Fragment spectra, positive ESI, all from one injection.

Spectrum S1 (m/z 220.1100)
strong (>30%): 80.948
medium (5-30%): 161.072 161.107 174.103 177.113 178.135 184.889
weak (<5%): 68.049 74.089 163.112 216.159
Ion formula probably C11H19KNO+. This ion alone may not settle the call. Some main peaks are unassigned, so the spectrum may be mixed. tR 5.8 min.

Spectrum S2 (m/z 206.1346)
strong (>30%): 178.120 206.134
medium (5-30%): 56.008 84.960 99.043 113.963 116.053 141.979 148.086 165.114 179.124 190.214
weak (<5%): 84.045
Composition C10H18N2NaO+; not identified further. What was isolated is the M+1 isotope of that ion. (p = 0.91). tR 2.5 min.

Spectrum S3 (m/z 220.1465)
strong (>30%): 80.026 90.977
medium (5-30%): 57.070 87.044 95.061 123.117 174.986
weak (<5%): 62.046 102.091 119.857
Low-mass fragments fit 123.117 C9H15+, 95.061 C5H7N2+, 57.070 C4H9+. No confident formula. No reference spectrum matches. tR 1.8 min.

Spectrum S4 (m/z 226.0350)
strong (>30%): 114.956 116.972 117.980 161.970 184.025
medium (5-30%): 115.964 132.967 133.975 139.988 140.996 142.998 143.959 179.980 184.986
Likely inorganic or metal-containing ion. (p = 0.80). tR 7.1 min.

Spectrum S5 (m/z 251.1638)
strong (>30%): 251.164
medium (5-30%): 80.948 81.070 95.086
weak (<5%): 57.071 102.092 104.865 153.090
Likely formula C13H24O3 ([M+Na]+, ion C13H24NaO3+). This ion alone may not settle the call. (p = 0.79). tR 4.2 min.
Fragment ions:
- 57.071 = C4H9+
- 81.070 = C6H9+
- 95.086 = C7H11+
- 153.090 = C9H13O2+
- 251.164 = C13H24NaO3+ (precursor)

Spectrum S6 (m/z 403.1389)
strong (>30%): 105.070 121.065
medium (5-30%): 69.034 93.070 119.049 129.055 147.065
Tentative formulas, best first: C21H23O8+ (score 0.75, explains 96%). Top candidate: [M+H]+ of C21H22O8. Under C21H23O8+: main product ions: 147.065 C6H11O4+, 129.055 C6H9O3+, 121.065 C8H9O+, 119.049 C8H7O+, 105.070 C8H9+, 93.070 C7H9+, 69.034 C4H5O+. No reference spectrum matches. tR 3.5 min.

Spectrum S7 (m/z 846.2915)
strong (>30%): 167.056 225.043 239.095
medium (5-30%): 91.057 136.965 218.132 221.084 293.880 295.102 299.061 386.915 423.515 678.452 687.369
Likely siloxane background ion. (p = 0.95). tR 6.8 min.

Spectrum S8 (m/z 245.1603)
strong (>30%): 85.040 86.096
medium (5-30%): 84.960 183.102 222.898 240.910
Low-mass fragments fit 86.096 C5H12N+, 85.040 C3H5N2O+. Commonly read as 86.096 (leucine or isoleucine immonium), though other structures fit. Tentative formulas, best first: C10H21N4O3+ (score 0.34, explains 71%). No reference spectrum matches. tR 1.7 min.

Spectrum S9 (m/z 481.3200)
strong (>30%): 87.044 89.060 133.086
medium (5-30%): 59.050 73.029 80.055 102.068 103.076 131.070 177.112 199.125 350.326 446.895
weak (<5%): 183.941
Low-mass fragments fit 89.060 C4H9O2+, 87.044 C4H7O2+, 73.029 C3H5O2+, 59.050 C3H7O+. Commonly read as 89.060 (polyethylene glycol unit), though other structures fit. No confident formula. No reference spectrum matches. tR 2.6 min.

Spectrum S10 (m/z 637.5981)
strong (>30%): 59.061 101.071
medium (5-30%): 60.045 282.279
Low-mass fragments fit 101.071 C4H9N2O+, 60.045 C2H6NO+, 59.061 C2H7N2+. No confident formula. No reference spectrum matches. tR 8.1 min.

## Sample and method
Source given for the study: environmental samples
MS platform: Q Exactive
Preparation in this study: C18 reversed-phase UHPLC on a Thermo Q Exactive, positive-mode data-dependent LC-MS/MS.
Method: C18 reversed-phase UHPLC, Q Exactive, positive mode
Title: EMP 500 Metabolomics
MassIVE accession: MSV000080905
